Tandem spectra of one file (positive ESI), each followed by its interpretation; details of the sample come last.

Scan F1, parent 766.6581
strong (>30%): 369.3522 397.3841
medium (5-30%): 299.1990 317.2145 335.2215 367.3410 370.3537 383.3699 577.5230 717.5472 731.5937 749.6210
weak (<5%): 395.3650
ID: Likely formula C46H89NO8 ([M+H-H2O]+, ion C46H88NO7+). A better scan would help confirm this. Retention time: 8.0 min.
Peaks:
  299.1990: C20H27O2+
  335.2215: C20H31O4+
  369.3522: C27H45+
  395.3650: C29H47+
  397.3841: C29H49+

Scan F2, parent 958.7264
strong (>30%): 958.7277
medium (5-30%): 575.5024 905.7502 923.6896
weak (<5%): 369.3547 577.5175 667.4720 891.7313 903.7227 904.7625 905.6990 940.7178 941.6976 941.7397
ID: Mass differences fit NH3 to 941.6976, H2O to 940.7178, H2O + NH3 to 923.6896. Retention time: 8.0 min.

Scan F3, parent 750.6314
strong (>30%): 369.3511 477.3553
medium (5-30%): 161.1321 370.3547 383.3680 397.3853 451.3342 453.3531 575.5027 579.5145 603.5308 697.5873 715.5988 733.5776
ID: Mass differences fit H2O + NH3 to 715.5988. Low-mass fragments fit 161.1321 C12H17+. Retention time: 8.1 min.

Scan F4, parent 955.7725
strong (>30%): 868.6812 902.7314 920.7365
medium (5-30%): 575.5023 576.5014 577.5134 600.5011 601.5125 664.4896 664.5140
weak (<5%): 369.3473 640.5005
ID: Tentative composition C58H103N2O8+. This ion alone may not settle the call. Retention time: 8.1 min.
Peaks:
  369.3473: C22H45N2O2+
  577.5134: C32H69N2O6+
  600.5011: C38H66NO4+
  601.5125: C34H69N2O6+
  664.5140: C39H70NO7+
  868.6812: C54H92O8+•
  902.7314: C54H98N2O8+•
  920.7365: C58H98NO7+

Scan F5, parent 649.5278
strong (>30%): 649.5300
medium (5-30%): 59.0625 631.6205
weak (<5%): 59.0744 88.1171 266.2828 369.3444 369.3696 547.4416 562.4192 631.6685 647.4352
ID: Ion formula C42H69N2O3+; adduct and structure open. This ion alone may not settle the call. Retention time: 8.1 min.

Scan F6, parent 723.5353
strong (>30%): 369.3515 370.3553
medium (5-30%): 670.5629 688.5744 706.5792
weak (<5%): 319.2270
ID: Tentative composition C47H72NaO4+. This ion alone may not settle the call. Retention time: 8.7 min.
Peaks:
  319.2270: C20H31O3+

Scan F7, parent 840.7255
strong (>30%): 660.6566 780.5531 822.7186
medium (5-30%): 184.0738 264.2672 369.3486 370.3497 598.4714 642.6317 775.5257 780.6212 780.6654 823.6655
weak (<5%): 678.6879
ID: Likely formula C50H97NO8 ([M+H]+, ion C50H98NO8+). Retention time: 8.9 min.
Peaks:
  264.2672: C18H34N+
  598.4714: C34H64NO7+
  660.6566: C48H84+•
  822.7186: C50H96NO7+

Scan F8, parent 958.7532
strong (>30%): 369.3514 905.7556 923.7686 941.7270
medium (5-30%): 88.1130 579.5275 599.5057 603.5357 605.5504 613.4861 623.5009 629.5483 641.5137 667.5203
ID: Mass differences fit NH3 to 941.7270. Low-mass fragments fit 88.1130 C5H14N+. Retention time: 9.0 min.

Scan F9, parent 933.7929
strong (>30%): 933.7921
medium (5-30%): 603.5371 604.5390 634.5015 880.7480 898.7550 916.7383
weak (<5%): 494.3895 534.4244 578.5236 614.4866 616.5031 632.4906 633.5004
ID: Ion formula C57H106NO8+; adduct and structure open. Likely class: Glycerolipids. The selected precursor is its M+1 isotope peak. Retention time: 9.1 min.

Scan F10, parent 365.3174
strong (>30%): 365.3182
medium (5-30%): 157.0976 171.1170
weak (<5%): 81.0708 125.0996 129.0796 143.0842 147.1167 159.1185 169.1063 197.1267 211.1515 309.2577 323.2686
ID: Low-mass fragments fit 147.1167 C11H15+, 81.0708 C6H9+. Retention time: 9.6 min.

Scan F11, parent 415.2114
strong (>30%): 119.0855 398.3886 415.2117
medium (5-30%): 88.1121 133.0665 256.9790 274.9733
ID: Low-mass fragments fit 119.0855 C9H11+, 88.1121 C5H14N+. Retention time: 9.6 min.

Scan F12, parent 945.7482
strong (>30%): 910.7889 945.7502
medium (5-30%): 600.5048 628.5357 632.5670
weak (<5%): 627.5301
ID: Tentative composition C59H102NaO7+. This ion alone may not settle the call. Retention time: 9.6 min.

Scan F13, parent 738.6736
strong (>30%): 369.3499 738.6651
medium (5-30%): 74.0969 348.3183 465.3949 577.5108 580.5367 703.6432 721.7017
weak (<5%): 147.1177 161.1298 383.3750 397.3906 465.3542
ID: Low-mass fragments fit 147.1177 C11H15+, 74.0969 C4H12N+. Retention time: 9.9 min.

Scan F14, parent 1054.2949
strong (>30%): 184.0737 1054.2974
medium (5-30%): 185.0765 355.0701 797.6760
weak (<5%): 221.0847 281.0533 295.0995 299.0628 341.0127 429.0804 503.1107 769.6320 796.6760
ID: Reads as siloxane background ion. A better scan would help confirm this. Retention time: 10.0 min.

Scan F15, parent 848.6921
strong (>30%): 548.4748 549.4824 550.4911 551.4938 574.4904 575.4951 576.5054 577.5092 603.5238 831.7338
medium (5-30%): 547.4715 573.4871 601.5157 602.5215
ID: Tentative composition C49H95NNaO8+. This ion alone may not settle the call. Retention time: 10.2 min.
Peaks:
  549.4824: C33H66NaO4+
  573.4871: C35H66NaO4+
  577.5092: C36H67NO4+•
  601.5157: C37H70NaO4+

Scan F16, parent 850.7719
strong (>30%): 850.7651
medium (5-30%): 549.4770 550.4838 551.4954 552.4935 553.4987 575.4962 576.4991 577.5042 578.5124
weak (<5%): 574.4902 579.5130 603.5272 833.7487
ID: Tentative composition C53H102NO6+. The selected precursor is its M+2 isotope peak. Retention time: 10.2 min.

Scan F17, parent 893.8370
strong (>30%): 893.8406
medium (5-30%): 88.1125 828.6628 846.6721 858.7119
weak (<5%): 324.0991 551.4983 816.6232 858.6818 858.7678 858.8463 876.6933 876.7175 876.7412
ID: Tentative composition C56H110NO6+. The selected precursor is its M+1 isotope peak. Retention time: 10.4 min.

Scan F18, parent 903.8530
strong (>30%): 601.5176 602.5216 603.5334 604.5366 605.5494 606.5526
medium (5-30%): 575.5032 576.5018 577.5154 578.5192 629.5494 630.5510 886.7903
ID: Tentative composition C57H111N2O5+. This ion alone may not settle the call. Retention time: 10.7 min.

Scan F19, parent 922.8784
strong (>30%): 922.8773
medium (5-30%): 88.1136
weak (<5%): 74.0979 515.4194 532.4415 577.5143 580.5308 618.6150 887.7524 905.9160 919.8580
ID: Tentative composition C58H116NO6+. Retention time: 10.9 min.

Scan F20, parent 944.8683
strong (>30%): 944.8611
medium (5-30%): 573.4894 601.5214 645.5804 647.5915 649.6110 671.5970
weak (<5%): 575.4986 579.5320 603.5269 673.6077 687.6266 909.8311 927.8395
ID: Ion formula C60H114NO6+; adduct and structure open. Likely class: Glycerolipids. Retention time: 11.1 min.
Peaks:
  573.4894: C37H65O4+
  579.5320: C37H71O4+
  601.5214: C39H69O4+
  645.5804: C42H77O4+
  649.6110: C42H81O4+
  671.5970: C44H79O4+
  687.6266: C45H83O4+
  909.8311: C60H109O5+
  927.8395: C60H111O6+
  944.8611: precursor

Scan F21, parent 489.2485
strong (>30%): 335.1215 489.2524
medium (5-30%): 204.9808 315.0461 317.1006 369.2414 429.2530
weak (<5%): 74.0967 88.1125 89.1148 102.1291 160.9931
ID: Low-mass fragments fit 88.1125 C5H14N+, 74.0967 C4H12N+. Retention time: 12.7 min.

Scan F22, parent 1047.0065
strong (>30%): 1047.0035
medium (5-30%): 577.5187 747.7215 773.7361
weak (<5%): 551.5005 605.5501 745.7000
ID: Likely formula C67H128O6 ([M+NH4]+, ion C67H132NO6+). Retention time: 12.8 min.
Peaks:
  577.5187: C37H69O4+
  605.5501: C39H73O4+
  747.7215: C49H95O4+
  773.7361: C51H97O4+
  1047.0035: precursor

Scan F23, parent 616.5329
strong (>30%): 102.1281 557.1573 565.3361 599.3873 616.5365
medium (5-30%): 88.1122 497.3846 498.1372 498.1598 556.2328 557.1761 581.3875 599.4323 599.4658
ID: Low-mass fragments fit 102.1281 C6H16N+, 88.1122 C5H14N+. Retention time: 13.3 min.

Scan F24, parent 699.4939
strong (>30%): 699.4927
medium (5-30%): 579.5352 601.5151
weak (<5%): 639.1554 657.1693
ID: Likely formula C37H73O8P ([M+Na]+, ion C37H73NaO8P+). Likely class: Glycerophospholipids. Retention time: 13.4 min.
Peaks:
  579.5352: C35H72NaO4+
  601.5151: C37H70NaO4+
  699.4927: precursor

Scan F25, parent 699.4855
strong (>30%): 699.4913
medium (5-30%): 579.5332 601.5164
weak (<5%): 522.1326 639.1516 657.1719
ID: Formula candidates: C39H73O6P2+ (score 0.10, explains 61%). Retention time: 13.8 min.

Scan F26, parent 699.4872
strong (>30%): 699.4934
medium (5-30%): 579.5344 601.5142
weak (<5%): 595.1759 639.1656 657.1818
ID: Likely formula C37H73O8P ([M+Na]+, ion C37H73NaO8P+). Likely class: Glycerophospholipids. Retention time: 14.3 min.
Peaks:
  579.5344: C35H72NaO4+
  601.5142: C37H70NaO4+
  699.4934: precursor

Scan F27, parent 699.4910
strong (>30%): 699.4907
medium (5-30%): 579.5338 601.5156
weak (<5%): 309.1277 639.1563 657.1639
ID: Tentatively the lipid PA 34:0 (C37H73O8P, [M+Na]+). The call may need more than this one scan. Retention time: 16.7 min.
Peaks:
  579.5338: C35H72NaO4+
  601.5156: C37H70NaO4+
  699.4907: precursor

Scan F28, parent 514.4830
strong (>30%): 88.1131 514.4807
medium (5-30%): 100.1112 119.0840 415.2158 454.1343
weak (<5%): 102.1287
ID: Low-mass fragments fit 100.1112 C6H14N+, 88.1131 C5H14N+. Formula candidates: C31H64NO4+ (score 0.80, explains 61%). Retention time: 17.3 min.

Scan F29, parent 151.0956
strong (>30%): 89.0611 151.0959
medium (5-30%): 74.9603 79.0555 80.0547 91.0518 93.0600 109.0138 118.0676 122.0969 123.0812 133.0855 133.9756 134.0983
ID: Tentative composition C6H15O4+. A better scan would help confirm this. Retention time: 18.2 min.

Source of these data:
Sample: run type: pooled QC; method: reversed phase LC-QTOF
Project: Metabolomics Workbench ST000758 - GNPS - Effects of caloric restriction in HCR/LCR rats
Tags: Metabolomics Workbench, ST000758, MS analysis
